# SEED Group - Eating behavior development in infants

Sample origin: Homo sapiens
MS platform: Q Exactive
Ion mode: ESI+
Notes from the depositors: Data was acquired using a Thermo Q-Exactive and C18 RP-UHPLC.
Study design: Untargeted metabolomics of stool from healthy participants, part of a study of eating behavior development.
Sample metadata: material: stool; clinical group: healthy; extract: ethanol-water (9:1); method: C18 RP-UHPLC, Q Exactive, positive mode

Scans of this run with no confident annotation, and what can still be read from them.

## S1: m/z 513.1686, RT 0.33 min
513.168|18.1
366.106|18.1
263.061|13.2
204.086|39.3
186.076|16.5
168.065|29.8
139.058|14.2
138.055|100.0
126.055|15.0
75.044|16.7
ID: Small ions: 168.065 C8H10NO3+, 138.055 C7H8NO2+, 126.055 C6H8NO2+, 75.044 C3H7O2+. Formula candidates: C26H29N2O7S+ (100% of fragment height).

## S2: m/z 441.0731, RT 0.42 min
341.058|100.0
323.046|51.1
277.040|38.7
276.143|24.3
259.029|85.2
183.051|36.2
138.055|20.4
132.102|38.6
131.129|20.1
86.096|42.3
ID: Small ions: 132.102 C6H14NO2+, 131.129 C5H15N4+, 86.096 C5H12N+. Possible markers: 86.096 (leucine or isoleucine immonium).

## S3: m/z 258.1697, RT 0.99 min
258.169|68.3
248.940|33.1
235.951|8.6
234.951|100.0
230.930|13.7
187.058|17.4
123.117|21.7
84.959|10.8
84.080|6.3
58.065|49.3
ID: Ion formula probably C13H24NO4+. Some main peaks are unassigned, so the spectrum may be mixed.
